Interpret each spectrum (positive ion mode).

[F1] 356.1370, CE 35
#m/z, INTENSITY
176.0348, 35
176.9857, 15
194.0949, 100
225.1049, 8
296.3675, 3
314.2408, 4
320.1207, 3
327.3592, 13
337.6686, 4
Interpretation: Candidate ion formulas, none certain: C16H23ClN3O4+ (score 0.25, explains 55%). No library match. The spectrum may be mixed. Elutes at 1468 s.

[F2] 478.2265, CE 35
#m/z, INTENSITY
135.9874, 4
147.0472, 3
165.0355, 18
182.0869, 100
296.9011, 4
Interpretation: Candidate ion formulas, none certain: C17H42N3O6P2S+ (score 0.20, explains 76%). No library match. Elutes at 1483 s.

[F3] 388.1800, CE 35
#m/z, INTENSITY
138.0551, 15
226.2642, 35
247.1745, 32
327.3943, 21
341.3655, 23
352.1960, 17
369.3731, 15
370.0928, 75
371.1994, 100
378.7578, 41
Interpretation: Formula: undetermined. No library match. Elutes at 1512 s.

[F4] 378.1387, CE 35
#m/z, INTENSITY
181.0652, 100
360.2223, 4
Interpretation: Candidate ion formulas, none certain: C15H24NO10+ (score 0.60, explains 57%). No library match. Elutes at 1524 s.

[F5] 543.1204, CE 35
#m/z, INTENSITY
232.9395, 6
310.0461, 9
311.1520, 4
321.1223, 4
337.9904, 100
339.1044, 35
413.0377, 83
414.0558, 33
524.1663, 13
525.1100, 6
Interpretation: Candidate ion formulas, none certain: C29H23N2O7S+ (score 0.13, explains 84%). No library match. Elutes at 1532 s.

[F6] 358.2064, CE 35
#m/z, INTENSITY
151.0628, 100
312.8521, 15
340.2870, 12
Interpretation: Candidate ion formulas, none certain: C14H32NO9+ (score 0.16, explains 53%). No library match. Elutes at 1581 s.

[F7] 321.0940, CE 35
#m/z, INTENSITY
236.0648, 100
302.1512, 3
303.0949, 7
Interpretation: Formula: undetermined. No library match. Elutes at 1662 s.

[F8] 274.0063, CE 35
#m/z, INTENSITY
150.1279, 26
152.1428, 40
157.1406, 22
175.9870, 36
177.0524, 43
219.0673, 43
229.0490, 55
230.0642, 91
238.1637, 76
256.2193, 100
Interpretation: Formula: undetermined. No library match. Elutes at 1678 s.

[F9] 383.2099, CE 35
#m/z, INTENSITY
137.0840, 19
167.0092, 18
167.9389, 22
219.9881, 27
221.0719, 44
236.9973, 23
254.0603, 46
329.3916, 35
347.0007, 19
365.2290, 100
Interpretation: Formula: undetermined. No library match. Elutes at 1709 s.

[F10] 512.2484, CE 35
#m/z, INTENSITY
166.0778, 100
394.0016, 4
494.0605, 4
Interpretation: Candidate ion formulas, none certain: C25H38NO10+ (score 0.38, explains 67%). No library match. Elutes at 1752 s.

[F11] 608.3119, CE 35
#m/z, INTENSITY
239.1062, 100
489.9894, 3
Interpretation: Candidate ion formulas, none certain: C37H42N3O5+ (score 0.09, explains 63%). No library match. Elutes at 1756 s.

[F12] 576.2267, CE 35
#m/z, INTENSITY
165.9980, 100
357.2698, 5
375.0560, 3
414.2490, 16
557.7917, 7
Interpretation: Candidate ion formulas, none certain: C25H38NO14+ (score 0.23, explains 39%); C29H40NO7P2+ (score 0.13, explains 52%). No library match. Elutes at 1781 s.

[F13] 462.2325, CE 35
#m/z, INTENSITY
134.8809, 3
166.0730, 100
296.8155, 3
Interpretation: Formula: undetermined. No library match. Elutes at 1792 s.

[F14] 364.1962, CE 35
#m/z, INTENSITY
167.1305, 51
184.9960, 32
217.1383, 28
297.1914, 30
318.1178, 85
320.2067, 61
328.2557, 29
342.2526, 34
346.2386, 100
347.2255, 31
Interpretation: Neutral losses: CO2 to 320.2067. Formula: undetermined. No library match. Elutes at 1956 s.

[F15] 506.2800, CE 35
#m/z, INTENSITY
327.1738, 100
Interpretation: Candidate ion formulas, none certain: C33H36N3O2+ (score 0.44, explains 76%). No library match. Elutes at 2022 s.

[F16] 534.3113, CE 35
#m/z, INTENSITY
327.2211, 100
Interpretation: Formula: undetermined. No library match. Elutes at 2026 s.

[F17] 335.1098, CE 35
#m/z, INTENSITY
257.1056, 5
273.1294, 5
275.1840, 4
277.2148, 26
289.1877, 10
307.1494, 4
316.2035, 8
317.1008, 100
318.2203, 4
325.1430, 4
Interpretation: Candidate ion formulas, none certain: C10H24O10P+ (score 0.34, explains 27%). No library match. Elutes at 2127 s.

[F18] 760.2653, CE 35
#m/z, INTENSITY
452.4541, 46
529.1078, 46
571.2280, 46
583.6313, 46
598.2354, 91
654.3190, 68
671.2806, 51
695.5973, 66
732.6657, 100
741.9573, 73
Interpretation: Best ion formula, uncertain: C33H46NO19+. Much of the strong signal is not assigned to this ion. Elutes at 2293 s.

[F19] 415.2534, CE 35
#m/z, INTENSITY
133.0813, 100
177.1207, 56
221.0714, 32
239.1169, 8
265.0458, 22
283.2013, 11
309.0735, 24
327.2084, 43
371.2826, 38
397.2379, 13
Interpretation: Best ion formula, uncertain: C18H39O10+. Much of the strong signal is not assigned to this ion. Elutes at 2359 s.

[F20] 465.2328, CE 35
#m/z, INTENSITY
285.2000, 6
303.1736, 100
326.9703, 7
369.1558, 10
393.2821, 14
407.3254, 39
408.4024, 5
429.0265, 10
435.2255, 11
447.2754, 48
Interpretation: Best ion formula, uncertain: C21H37O11+. Much of the strong signal is not assigned to this ion. Elutes at 2496 s.

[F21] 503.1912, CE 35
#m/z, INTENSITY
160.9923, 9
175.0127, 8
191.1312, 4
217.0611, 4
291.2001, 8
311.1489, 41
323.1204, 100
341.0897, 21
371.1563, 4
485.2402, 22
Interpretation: Best ion formula, uncertain: C24H32NaO10+. This scan alone may not settle the call. Much of the strong signal is not assigned to this ion. The spectrum may be mixed. Elutes at 2650 s.

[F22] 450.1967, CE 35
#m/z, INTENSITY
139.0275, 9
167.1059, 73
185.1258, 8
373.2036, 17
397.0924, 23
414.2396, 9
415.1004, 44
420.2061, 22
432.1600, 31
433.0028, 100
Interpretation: Best ion formula, uncertain: C19H32NO11+. Much of the strong signal is not assigned to this ion. Elutes at 2724 s.

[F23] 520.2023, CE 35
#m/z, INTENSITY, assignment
161.0736, 12, 
191.0731, 100, C14H9N+•
272.0989, 5, 
358.1136, 10, C15H20NO9+ loss of C7H14O4
370.6800, 3, 
466.9998, 6, 
502.2225, 8, 
503.2974, 11, 
Interpretation: Best ion formula, uncertain: C22H34NO13+. Confidence 0.67. Elutes at 2724 s.

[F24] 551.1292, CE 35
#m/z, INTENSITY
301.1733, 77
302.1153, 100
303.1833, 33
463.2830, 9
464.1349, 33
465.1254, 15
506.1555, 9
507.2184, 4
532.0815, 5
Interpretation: Best ion formula, uncertain: C25H25O14+. The selected precursor is its M+2 isotope peak. Elutes at 3063 s.

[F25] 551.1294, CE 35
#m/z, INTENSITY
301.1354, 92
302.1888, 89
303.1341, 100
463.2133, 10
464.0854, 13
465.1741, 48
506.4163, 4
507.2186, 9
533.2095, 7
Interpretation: Candidate ion formulas, none certain: C23H29NaO12P+ (score 0.21, explains 75%). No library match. Elutes at 3087 s.

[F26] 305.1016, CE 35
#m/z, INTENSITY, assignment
203.0343, 100, C11H7O4+ loss of C5H10O2
204.0384, 74, 
Interpretation: Best ion formula, uncertain: C16H17O6+. Confidence 0.68. Elutes at 3500 s.
Candidates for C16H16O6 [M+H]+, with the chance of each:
Oxypeucedanin, CC(C)(O)C(O)COc1c2ccoc2cc2oc(=O)ccc12 26%
not listed 74%

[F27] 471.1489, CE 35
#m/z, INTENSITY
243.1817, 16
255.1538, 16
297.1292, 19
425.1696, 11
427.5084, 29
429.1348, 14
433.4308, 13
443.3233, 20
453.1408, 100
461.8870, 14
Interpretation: Candidate ion formulas, none certain: C23H24FN4O4S+ (score 0.09, explains 41%). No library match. Elutes at 3547 s.

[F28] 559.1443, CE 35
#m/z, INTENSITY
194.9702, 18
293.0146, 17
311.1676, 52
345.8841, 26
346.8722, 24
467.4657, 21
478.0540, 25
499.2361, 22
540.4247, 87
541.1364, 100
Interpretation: Best ion formula, uncertain: C27H27O13+. Much of the strong signal is not assigned to this ion. Elutes at 3562 s.

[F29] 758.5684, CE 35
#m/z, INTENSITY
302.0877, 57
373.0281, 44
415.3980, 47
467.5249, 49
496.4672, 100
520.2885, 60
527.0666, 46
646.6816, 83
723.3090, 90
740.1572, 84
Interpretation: Best ion formula, uncertain: C42H81NO8P+. Much of the strong signal is not assigned to this ion. Elutes at 4305 s.

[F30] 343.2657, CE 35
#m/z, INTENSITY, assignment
307.2426, 6, 
325.2552, 100, C20H37OS+ loss of H2O
Interpretation: Best ion formula, uncertain: C20H39O2S+. Confidence 0.80. Elutes at 4335 s.

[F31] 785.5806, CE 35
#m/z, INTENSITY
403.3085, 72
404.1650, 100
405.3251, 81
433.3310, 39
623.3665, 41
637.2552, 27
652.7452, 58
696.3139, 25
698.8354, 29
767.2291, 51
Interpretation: Best ion formula, uncertain: C43H82N2O8P+. The spectrum may be mixed. Elutes at 4345 s.

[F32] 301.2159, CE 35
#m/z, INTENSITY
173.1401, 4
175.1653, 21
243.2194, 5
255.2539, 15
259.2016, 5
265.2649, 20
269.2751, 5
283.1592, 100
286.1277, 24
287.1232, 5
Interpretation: Best ion formula, uncertain: C20H29O2+. This ion alone may not settle the call. Much of the strong signal is not assigned to this ion. Elutes at 4351 s.

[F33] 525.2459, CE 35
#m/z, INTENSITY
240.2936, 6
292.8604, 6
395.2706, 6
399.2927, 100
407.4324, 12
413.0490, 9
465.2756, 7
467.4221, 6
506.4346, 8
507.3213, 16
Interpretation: Candidate ion formulas, none certain: C25H42N4O2PS2+ (score 0.11, explains 40%). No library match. Elutes at 4411 s.

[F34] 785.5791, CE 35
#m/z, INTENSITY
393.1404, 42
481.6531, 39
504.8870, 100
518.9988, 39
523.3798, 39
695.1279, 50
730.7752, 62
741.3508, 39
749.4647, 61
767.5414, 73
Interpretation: Best ion formula, uncertain: C43H82N2O8P+. Much of the strong signal is not assigned to this ion. The spectrum may be mixed. Elutes at 4445 s.

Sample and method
Listed for the study as a whole: Petroselinum crispum, blank sample
Instrument: LTQ-FT (Thermo Fisher Scientific)
Sample: tissue: shoot; cultivar: Paramount; organism: Petroselinum crispum
Project: LC-MS analysis of parsley
